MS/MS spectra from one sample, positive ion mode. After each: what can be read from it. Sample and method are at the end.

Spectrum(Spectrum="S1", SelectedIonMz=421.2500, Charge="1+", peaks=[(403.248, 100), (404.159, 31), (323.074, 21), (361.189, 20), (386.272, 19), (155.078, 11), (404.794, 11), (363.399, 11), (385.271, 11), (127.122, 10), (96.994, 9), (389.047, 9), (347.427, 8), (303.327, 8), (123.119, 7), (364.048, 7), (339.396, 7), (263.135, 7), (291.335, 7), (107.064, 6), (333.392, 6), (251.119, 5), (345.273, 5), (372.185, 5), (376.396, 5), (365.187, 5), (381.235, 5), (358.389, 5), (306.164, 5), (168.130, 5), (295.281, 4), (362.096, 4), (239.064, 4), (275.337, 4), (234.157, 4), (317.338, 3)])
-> Losses from the precursor: HCl to 385.271. Fragments with one fitting formula: 127.122 C7H15N2+. Elutes at 2.5 min.

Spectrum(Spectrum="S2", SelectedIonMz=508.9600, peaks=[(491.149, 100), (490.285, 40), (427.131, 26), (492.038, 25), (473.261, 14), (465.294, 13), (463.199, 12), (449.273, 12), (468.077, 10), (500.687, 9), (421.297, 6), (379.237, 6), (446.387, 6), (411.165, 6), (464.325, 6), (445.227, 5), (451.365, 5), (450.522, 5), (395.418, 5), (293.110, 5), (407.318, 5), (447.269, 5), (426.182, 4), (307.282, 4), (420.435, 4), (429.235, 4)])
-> Likely inorganic or metal-containing ion. A better scan would help confirm this. Elutes at 2.7 min.

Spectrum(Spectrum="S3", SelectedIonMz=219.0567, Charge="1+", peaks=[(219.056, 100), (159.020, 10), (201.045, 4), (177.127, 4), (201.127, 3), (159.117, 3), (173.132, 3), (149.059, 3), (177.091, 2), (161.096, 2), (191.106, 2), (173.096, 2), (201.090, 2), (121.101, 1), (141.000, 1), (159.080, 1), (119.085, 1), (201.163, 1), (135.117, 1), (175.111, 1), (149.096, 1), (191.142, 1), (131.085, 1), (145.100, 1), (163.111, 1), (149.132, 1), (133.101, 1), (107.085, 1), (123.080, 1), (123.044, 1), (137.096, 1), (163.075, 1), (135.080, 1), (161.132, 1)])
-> Best ion formula, uncertain: C12H12O2P+. The call may need more than this one scan. Elutes at 2.8 min.

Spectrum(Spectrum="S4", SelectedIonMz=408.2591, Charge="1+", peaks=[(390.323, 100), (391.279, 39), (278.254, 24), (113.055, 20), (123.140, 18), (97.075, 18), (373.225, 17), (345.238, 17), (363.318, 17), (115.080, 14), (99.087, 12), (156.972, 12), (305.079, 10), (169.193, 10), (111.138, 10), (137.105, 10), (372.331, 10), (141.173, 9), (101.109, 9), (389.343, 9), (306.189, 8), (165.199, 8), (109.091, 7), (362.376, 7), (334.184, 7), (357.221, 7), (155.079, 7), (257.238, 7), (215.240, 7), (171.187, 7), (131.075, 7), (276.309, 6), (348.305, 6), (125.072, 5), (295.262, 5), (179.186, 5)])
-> Best ion formula, uncertain: C19H38NO8+. A better scan would help confirm this. Some main peaks are unassigned, so the spectrum may be mixed. Elutes at 2.9 min.

Spectrum(Spectrum="S5", SelectedIonMz=418.2400, peaks=[(99.044, 100, "C5H7O2+"), (97.065, 66, "C6H9O+"), (169.085, 65, "C9H13O3+"), (113.059, 44, "C6H9O2+"), (157.085, 38, "C8H13O3+"), (123.080, 36, "C8H11O+"), (115.075, 36, "C6H11O2+"), (111.080, 27, "C7H11O+"), (109.065, 25, "C7H9O+"), (101.059, 22, "C5H9O2+"), (137.095, 19, "C9H13O+"), (99.080, 18, "C6H11O+"), (125.059, 16, "C7H9O2+"), (165.090, 16, "C10H13O2+"), (171.101, 16, "C9H15O3+"), (141.090, 16, "C8H13O2+"), (127.075, 15, "C7H11O2+"), (400.247, 15), (95.085, 13, "C7H11+"), (153.090, 13, "C9H13O2+"), (104.107, 13), (139.075, 12, "C8H11O2+"), (167.106, 11, "C10H15O2+"), (337.165, 11, "C18H25O6+ (C2H11NO2 lost)"), (107.086, 11, "C8H11+"), (121.100, 10, "C9H13+"), (400.215, 10), (109.101, 10, "C8H13+"), (123.117, 10, "C9H15+"), (135.080, 10, "C9H11O+"), (125.095, 9, "C8H13O+"), (181.086, 9, "C10H13O3+"), (111.044, 9, "C6H7O2+"), (355.175, 9, "C18H27O7+ (C2H9NO lost)"), (297.131, 8), (139.111, 8, "C9H15O+")])
-> Best ion formula, uncertain: C20H36NO8+. Elutes at 2.9 min.

Spectrum(Spectrum="S6", SelectedIonMz=346.2220, Charge="1+", peaks=[(108.044, 100), (113.059, 28, "C6H9O2+"), (97.065, 15, "C6H9O+"), (99.044, 15, "C5H7O2+"), (169.085, 10, "C9H13O3+ (C8H19NO3 lost)"), (239.081, 10), (101.059, 8, "C5H9O2+"), (115.075, 8, "C6H11O2+"), (111.080, 8, "C7H11O+"), (123.080, 7, "C8H11O+"), (185.080, 6, "C9H13O4+ (C8H19NO2 lost)"), (253.060, 5), (109.064, 5, "C7H9O+"), (111.044, 5, "C6H7O2+"), (311.147, 4), (127.075, 4, "C7H11O2+"), (328.189, 4), (125.096, 3), (95.085, 3), (125.059, 3), (283.154, 3), (139.075, 3), (121.101, 3), (265.140, 3), (157.086, 3), (329.159, 2), (137.095, 2), (167.106, 2), (165.090, 2), (109.101, 2), (93.070, 2), (141.091, 2), (225.109, 2), (209.116, 2), (141.054, 2), (251.130, 2)])
-> Best ion formula, uncertain: C17H32NO6+. The call may need more than this one scan. Elutes at 3.0 min.

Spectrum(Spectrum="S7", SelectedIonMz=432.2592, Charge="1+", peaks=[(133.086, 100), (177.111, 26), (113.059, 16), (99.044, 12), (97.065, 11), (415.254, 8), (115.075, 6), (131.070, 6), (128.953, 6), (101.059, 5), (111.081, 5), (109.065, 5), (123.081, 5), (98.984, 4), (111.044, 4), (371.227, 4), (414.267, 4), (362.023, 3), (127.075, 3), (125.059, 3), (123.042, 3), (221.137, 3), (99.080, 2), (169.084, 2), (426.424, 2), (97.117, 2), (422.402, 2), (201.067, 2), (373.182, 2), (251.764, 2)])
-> Ranked ion formulas (unconfirmed): C21H38NO8+ (86% of fragment height). Elutes at 3.1 min.

Spectrum(Spectrum="S8", SelectedIonMz=200.1641, Charge="1+", peaks=[(158.117, 100, "C8H16NO2+ (C3H6 lost)"), (116.107, 92, "C6H14NO+ (C5H8O lost)"), (200.163, 45, "C11H22NO2+ precursor"), (98.096, 17, "C6H12N+ (C5H10O2 lost)"), (140.107, 11, "C8H14NO+ (C3H8O lost)"), (140.126, 3), (139.123, 3), (99.080, 2), (158.152, 2), (168.063, 2), (182.117, 1)])
-> Ion C11H22NO2+, likely [M+H]+ of C11H21NO2; structure open. Elutes at 3.2 min.

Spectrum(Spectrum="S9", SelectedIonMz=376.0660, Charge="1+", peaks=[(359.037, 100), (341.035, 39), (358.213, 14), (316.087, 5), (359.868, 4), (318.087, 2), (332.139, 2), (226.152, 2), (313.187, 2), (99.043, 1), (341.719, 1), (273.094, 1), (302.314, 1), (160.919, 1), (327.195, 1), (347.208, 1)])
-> Ranked ion formulas (unconfirmed): C15H14ClF3N3O3+ (55% of fragment height). Elutes at 3.6 min.

Spectrum(Spectrum="S10", SelectedIonMz=235.1689, Charge="1+", peaks=[(235.168, 100, "C15H23O2+ precursor"), (179.106, 11, "C11H15O2+ (C4H8 lost)"), (128.953, 3), (175.111, 2, "C12H15O+ (C3H8O lost)"), (189.127, 2, "C13H17O+ (C2H6O lost)"), (217.118, 2), (175.148, 1, "C13H19+ (C2H4O2 lost)"), (189.162, 1, "C14H21+ (CH2O2 lost)"), (189.089, 1), (217.194, 1), (193.123, 1, "C12H17O2+ (C3H6 lost)"), (133.100, 1, "C10H13+ (C5H10O2 lost)"), (109.100, 1, "C8H13+ (C7H10O2 lost)"), (161.096, 1, "C11H13O+ (C4H10O lost)"), (217.158, 1, "C15H21O+ (H2O lost)"), (175.077, 1), (119.086, 1, "C9H11+ (C6H12O2 lost)"), (151.074, 1, "C9H11O2+ (C6H12 lost)"), (135.081, 1, "C9H11O+ (C6H12O lost)"), (113.060, 1, "C6H9O2+ (C9H14 lost)"), (121.101, 1, "C9H13+ (C6H10O2 lost)"), (147.079, 1, "C10H11O+ (C5H12O lost)"), (107.085, 1, "C8H11+ (C7H12O2 lost)"), (125.059, 1, "C7H9O2+ (C8H14 lost)"), (193.157, 1, "C13H21O+ (C2H2O lost)"), (165.090, 1, "C10H13O2+ (C5H10 lost)"), (95.085, 1, "C7H11+ (C8H12O2 lost)"), (167.061, 1), (150.063, 1), (207.113, 1), (149.059, 1, "C9H9O2+ (C6H14 lost)"), (109.064, 1, "C7H9O+ (C8H14O lost)"), (155.909, 1), (151.112, 1, "C10H15O+ (C5H8O lost)"), (157.101, 1, "C12H13+ (C3H10O2 lost)"), (228.831, 1)])
-> Ion C15H23O2+, likely [M+H]+ of C15H22O2; structure open. Elutes at 3.7 min.

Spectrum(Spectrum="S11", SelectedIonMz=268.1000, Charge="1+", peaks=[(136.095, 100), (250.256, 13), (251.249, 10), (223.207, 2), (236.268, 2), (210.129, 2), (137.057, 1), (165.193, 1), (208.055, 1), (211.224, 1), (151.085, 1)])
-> Fragments with one fitting formula: 136.095 C5H14NO3+. Ranked ion formulas (unconfirmed): C13H18NO3S+ (42% of fragment height). Elutes at 3.7 min.

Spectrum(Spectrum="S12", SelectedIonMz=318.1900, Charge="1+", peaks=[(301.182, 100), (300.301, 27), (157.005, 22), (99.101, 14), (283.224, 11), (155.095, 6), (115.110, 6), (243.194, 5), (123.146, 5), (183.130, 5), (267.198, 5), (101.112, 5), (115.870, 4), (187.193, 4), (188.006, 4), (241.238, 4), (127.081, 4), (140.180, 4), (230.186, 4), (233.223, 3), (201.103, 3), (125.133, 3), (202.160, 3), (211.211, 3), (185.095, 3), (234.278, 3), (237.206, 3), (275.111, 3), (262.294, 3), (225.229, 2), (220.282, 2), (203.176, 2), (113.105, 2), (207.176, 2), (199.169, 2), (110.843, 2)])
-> Best ion formula, uncertain: C15H28NO6+. A better scan would help confirm this. Some main peaks are unassigned, so the spectrum may be mixed. Elutes at 4.1 min.

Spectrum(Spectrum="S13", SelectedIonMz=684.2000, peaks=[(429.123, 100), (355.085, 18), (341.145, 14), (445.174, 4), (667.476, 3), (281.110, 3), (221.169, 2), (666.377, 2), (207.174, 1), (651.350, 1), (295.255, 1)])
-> Likely siloxane background ion. A better scan would help confirm this. Elutes at 4.4 min.

Spectrum(Spectrum="S14", SelectedIonMz=279.1580, Charge="1+", peaks=[(166.122, 100), (279.155, 53, "C16H23O4+ precursor"), (149.023, 36, "C8H5O3+ (C8H18O lost)"), (123.080, 24, "C8H11O+ (C8H12O3 lost)"), (149.059, 18, "C9H9O2+ (C7H14O2 lost)"), (137.096, 13, "C9H13O+ (C7H10O3 lost)"), (261.147, 13, "C16H21O3+ (H2O lost)"), (163.111, 11, "C11H15O+ (C5H8O3 lost)"), (201.044, 11), (121.101, 11, "C9H13+ (C7H10O4 lost)"), (243.138, 11, "C16H19O2+ (2 H2O lost)"), (95.085, 11, "C7H11+ (C9H12O4 lost)"), (109.065, 10, "C7H9O+ (C9H14O3 lost)"), (109.101, 10, "C8H13+ (C8H10O4 lost)"), (191.106, 10, "C12H15O2+ (C4H8O2 lost)"), (135.080, 10, "C9H11O+ (C7H12O3 lost)"), (111.044, 10, "C6H7O2+ (C10H16O2 lost)"), (219.100, 10, "C13H15O3+ (C3H8O lost)"), (219.056, 10), (125.096, 9, "C8H13O+ (C8H10O3 lost)"), (221.114, 9), (201.127, 9, "C14H17O+ (C2H6O3 lost)"), (139.075, 9, "C8H11O2+ (C8H12O2 lost)"), (221.153, 8, "C14H21O2+ (C2H2O2 lost)"), (107.085, 8, "C8H11+ (C8H12O4 lost)"), (233.151, 8, "C15H21O2+ (CH2O2 lost)"), (151.075, 8, "C9H11O2+ (C7H12O2 lost)"), (99.044, 7, "C5H7O2+ (C11H16O2 lost)"), (175.109, 7), (233.112, 7), (219.136, 7, "C14H19O2+ (C2H4O2 lost)"), (123.117, 6, "C9H15+ (C7H8O4 lost)"), (161.132, 6, "C12H17+ (C4H6O4 lost)"), (149.132, 6, "C11H17+ (C5H6O4 lost)"), (159.116, 6, "C12H15+ (C4H8O4 lost)"), (119.085, 6, "C9H11+ (C7H12O4 lost)")])
-> Ion C16H23O4+, likely [M+H]+ of C16H22O4; structure open. Elutes at 5.0 min.
Chance of each structure for C16H22O4 [M+H]+: 0.15 Octyl hydrogen phthalate, CCCCCCCCOC(=O)c1ccccc1C(=O)O | 0.85 not listed

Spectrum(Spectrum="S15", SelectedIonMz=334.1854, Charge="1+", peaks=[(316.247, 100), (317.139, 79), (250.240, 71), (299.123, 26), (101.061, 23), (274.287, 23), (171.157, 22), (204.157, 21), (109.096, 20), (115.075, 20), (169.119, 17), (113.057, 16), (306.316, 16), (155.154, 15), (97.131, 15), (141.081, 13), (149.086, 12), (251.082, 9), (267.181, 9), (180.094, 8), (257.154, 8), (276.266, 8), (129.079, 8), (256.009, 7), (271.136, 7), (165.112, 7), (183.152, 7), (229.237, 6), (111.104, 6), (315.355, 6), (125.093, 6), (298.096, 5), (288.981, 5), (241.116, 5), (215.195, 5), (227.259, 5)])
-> Fragments with one fitting formula: 155.154 C9H19N2+, 101.061 C5H9O2+. Elutes at 7.3 min.

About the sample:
Sample origin: Homo sapiens
Acquired on: LTQ Orbitrap Velos
Study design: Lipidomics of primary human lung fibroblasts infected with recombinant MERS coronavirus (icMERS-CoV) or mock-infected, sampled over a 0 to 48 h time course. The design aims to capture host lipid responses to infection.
Material: primary lung fibroblasts
Time: 36 h
Treatment: icMERS-CoV infection
Method: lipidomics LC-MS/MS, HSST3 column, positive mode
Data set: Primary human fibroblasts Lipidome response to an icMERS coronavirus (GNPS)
